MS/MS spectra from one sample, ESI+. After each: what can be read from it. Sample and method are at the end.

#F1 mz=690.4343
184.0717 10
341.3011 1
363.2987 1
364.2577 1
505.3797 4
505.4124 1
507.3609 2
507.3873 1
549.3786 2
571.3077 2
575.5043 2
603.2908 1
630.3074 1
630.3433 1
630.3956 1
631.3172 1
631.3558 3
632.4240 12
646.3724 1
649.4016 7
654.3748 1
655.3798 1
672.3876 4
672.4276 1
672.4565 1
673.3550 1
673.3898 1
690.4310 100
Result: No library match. Ranked ion formulas (unconfirmed): C37H60N3O9+ (score 0.15, explains 68%). Retention time: 2.2 min.

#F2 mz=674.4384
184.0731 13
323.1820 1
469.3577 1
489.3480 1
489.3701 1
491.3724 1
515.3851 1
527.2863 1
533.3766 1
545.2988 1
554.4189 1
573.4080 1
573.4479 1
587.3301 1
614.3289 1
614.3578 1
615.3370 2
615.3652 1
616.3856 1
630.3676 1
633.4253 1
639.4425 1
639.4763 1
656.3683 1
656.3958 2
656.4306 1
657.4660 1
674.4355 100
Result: Ion formula probably C35H65NO9P+. Confidence 0.76. Retention time: 2.3 min.
Fragment ions: 184.0731 C5H15NO4P+ | 491.3724 C30H51O5+ | 515.3851 C29H56O5P+ | 533.3766 C32H54O4P+ | 554.4189 C28H61NO7P+ | 587.3301 C30H52O9P+ (C5H13N lost) | 615.3652 C32H56O9P+ (C3H9N lost) | 656.4306 C35H63NO8P+ (H2O lost) | 674.4355 C35H65NO9P+ precursor

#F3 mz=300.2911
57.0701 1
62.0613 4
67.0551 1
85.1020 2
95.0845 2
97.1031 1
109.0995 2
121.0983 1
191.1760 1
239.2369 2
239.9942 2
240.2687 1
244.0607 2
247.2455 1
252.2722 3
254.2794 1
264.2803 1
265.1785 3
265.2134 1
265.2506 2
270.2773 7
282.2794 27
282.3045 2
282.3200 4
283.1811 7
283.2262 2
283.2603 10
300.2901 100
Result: Tentatively Palmitoylethanolamide, CCCCCCCCCCCCCCCC(=O)NCCO or a related isomer (C18H37NO2, [M+H]+). Confidence 0.51. Retention time: 2.3 min.
Fragment ions: 57.0701 C4H9+ | 67.0551 C5H7+ | 85.1020 C6H13+ | 95.0845 C7H11+ | 239.2369 C16H31O+ (C2H7NO lost) | 240.2687 C16H34N+ (C2H4O2 lost) | 265.2506 C18H33O+ (H2O + NH3 lost) | 270.2773 C17H36NO+ (CH2O lost) | 282.2794 C18H36NO+ (H2O lost) | 300.2901 C18H38NO2+ precursor
Candidates for C18H37NO2 [M+H]+, with the chance of each: Palmitoylethanolamide, CCCCCCCCCCCCCCCC(=O)NCCO 51% | other 49%

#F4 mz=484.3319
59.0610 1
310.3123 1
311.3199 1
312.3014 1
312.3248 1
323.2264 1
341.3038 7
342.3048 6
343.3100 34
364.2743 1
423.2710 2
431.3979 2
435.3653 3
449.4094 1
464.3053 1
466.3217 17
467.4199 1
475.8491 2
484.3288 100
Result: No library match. No confident formula. Losses from the precursor: H2O to 466.3217, C2H8NO4P to 343.3100. Retention time: 2.5 min.

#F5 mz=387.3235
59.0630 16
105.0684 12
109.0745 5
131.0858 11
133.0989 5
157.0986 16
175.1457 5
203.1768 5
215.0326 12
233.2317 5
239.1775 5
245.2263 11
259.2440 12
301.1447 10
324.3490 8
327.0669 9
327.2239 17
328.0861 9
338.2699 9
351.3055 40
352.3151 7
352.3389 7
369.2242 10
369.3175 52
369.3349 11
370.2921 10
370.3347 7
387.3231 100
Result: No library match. No confident formula. Fragments with one fitting formula: 131.0858 C10H11+. Retention time: 2.7 min.

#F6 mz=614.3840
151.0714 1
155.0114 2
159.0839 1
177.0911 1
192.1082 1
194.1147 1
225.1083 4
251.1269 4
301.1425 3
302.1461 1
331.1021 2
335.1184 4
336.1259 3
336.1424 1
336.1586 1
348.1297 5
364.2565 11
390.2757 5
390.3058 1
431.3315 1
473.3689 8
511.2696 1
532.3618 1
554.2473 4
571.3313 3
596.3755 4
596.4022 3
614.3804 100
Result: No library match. No confident formula. Losses from the precursor: H2O to 596.3755. Retention time: 2.7 min.

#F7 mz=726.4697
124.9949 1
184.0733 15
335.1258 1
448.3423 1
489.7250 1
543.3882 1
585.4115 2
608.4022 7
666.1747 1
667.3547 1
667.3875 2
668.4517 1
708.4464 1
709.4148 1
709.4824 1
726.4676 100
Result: Probably PS O-33:5, C39H68NO9P, as [M+H]+. Confidence 0.73. Retention time: 2.7 min.
Fragment ions: 184.0733 C5H15NO4P+ | 448.3423 C27H46NO4+ | 726.4676 C39H69NO9P+ precursor

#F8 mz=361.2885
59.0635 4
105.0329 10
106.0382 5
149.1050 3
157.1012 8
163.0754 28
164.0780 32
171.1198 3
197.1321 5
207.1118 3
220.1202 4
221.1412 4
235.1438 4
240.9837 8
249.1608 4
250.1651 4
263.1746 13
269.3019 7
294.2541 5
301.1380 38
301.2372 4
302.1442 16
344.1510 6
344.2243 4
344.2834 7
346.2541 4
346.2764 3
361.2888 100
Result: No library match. No confident formula. Fragments with one fitting formula: 157.1012 C12H13+. Retention time: 2.7 min.

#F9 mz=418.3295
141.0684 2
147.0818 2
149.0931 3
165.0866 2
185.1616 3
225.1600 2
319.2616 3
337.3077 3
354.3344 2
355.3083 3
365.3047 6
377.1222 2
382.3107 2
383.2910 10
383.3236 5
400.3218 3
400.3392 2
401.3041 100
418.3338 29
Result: Ion formula probably C26H44NO3+. Confidence 0.54. Retention time: 2.8 min.
Fragment ions: 365.3047 C23H41O3+ (C3H3N lost) | 401.3041 C26H41O3+ (NH3 lost) | 418.3338 C26H44NO3+ precursor

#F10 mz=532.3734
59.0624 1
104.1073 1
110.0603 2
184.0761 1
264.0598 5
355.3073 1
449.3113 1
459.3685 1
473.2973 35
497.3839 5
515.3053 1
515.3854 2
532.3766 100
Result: A weak lead: LPC O-18:0, C26H56NO6P, [M+Na]+. Confidence 0.52. Retention time: 2.8 min.
Fragment ions: 110.0603 C6H8NO+ | 264.0598 C7H16NNaO6P+ | 473.2973 C23H47NaO6P+ (C3H9N lost) | 532.3766 C26H56NNaO6P+ precursor

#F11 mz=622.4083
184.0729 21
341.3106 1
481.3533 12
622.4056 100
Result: Probably PC 23:1;O, C31H60NO9P, as [M+H]+. Confidence 0.78. Retention time: 2.8 min.
Fragment ions: 184.0729 C5H15NO4P+ | 481.3533 C28H49O6+ | 622.4056 C31H61NO9P+ precursor

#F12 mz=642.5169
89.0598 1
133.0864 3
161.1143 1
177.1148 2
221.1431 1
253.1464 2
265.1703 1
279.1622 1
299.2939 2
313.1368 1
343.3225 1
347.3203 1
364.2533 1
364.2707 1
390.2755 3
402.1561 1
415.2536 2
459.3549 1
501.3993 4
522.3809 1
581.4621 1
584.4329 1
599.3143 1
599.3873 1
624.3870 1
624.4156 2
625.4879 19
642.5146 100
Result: Tentatively CCCCCCCCCCCCCCCOCCOCCOCCOCCOCCOCCOCCOCCOCCO or a related isomer (C33H68O10, [M+NH4]+). This scan alone may not settle the call. Confidence 0.54. Retention time: 2.9 min.
Fragment ions: 89.0598 C4H9O2+ | 133.0864 C6H13O3+ | 299.2939 C19H39O2+ | 415.2536 C18H39O10+ | 581.4621 C31H65O9+ (C2H7NO lost) | 625.4879 C33H69O10+ (NH3 lost) | 642.5146 C33H72NO10+ precursor
Candidates for C33H68O10 [M+NH4]+, with the chance of each: CCCCCCCCCCCCCCCOCCOCCOCCOCCOCCOCCOCCOCCOCCO 54% | other 46%

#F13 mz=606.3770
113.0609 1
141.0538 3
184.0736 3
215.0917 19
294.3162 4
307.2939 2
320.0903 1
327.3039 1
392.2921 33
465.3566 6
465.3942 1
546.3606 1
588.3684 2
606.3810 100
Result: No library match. Ranked ion formulas (unconfirmed): C30H57NO9P+ (score 0.76, explains 92%); C37H52NO6+ (score 0.19, explains 92%). If right, neutral C30H56NO9P, [M+H]+. Assuming C30H57NO9P+: main product ions: 588.3684 C30H55NO8P+, 465.3566 C28H49O5+, 294.3162 C20H40N+, 215.0917 C10H15O5+, 184.0736 C5H15NO4P+, 141.0538 C7H9O3+, 113.0609 C6H9O2+. Losses from the precursor: C2H8NO4P to 465.3566. Retention time: 3.0 min.

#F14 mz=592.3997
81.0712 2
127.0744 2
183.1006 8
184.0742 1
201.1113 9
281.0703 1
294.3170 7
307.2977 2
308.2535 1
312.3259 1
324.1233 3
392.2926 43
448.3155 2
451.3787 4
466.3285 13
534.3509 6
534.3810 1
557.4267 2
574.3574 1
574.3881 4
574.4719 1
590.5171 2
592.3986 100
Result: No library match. Ranked ion formulas (unconfirmed): C37H54NO5+ (score 0.81, explains 79%). Assuming C37H54NO5+: fragments: 574.3881 C37H52NO4+, 466.3285 C30H44NO3+, 392.2926 C27H38NO+, 324.1233 C19H18NO4+, 294.3170 C20H40N+, 201.1113 C10H17O4+, 183.1006 C10H15O3+, 127.0744 C7H11O2+. Retention time: 3.1 min.

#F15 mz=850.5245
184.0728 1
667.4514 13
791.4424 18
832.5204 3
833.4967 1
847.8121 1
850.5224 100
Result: C44H78NNaO11P+; most likely C44H78NO11P as [M+Na]+. No structure assigned. Class: Glycerophospholipids. Confidence 0.97. Retention time: 3.1 min.
Fragment ions: 791.4424 C41H69NaO11P+ (C3H9N lost) | 850.5224 C44H78NNaO11P+ precursor
Candidates for C44H78NO11P [M+Na]+, with the chance of each: CCCCCC=CCC1C(=CC2OC2CCCC(=O)OC(COC(=O)CCCCCCCCCCCCCCC)COP(=O)([O-])OCC[N+](C)(C)C)C(=O)CC1O 25% | CCCCCC=CCC=CCCCCCCCC(=O)OCC(COP(=O)([O-])OCC[N+](C)(C)C)OC(=O)CC=CCC1C(O)CC(O)C1C=CC(O)CCCCC 7% | CCCCCC=CCC=CCCCCCCCC(=O)OC(COC(=O)CC=CCC1C(O)CC(O)C1C=CC(O)CCCCC)COP(=O)([O-])OCC[N+](C)(C)C 6% | other 62%

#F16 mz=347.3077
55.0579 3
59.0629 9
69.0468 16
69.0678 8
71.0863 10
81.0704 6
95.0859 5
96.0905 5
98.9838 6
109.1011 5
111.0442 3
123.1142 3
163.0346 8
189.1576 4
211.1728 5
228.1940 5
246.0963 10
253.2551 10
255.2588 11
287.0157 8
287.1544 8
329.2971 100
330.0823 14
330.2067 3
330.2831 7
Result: Ion formula probably C20H41O4+. What was isolated is the M+2 isotope of that ion. Retention time: 3.1 min.

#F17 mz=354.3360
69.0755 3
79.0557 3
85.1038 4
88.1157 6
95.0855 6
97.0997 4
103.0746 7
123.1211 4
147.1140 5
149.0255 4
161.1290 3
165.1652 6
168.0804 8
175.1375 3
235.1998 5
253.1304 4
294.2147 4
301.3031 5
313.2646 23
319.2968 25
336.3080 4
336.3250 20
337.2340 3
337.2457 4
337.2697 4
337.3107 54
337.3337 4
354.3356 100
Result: A weak lead: NAE 20:1, C22H43NO2, [M+H]+. Confidence 0.59. Retention time: 3.1 min.
Fragment ions: 95.0855 C7H11+ | 103.0746 C5H11O2+ | 319.2968 C22H39O+ (H2O + NH3 lost) | 336.3250 C22H42NO+ (H2O lost) | 337.3107 C22H41O2+ (NH3 lost) | 354.3356 C22H44NO2+ precursor

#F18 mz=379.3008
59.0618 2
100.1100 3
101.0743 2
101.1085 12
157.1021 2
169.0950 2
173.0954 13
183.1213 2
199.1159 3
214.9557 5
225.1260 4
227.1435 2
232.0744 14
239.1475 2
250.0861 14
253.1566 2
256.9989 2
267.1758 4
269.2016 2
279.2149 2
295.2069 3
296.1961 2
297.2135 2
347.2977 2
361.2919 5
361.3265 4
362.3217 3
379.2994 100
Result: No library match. No confident formula. Losses from the precursor: H2O to 361.2919. Fragments with one fitting formula: 157.1021 C12H13+, 101.1085 C5H13N2+. Retention time: 3.5 min.

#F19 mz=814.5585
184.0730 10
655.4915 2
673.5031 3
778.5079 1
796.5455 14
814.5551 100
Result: Probably PC 36:4;O2, C44H80NO10P, as [M+H]+. Confidence 0.72. Retention time: 3.6 min.
Fragment ions: 184.0730 C5H15NO4P+ | 796.5455 C44H79NO9P+ (H2O lost) | 814.5551 C44H81NO10P+ precursor

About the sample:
Organism or sample type: Mus musculus
Genotype: RAGE knockout
Method: QTOF positive mode
Material: macrophages
Data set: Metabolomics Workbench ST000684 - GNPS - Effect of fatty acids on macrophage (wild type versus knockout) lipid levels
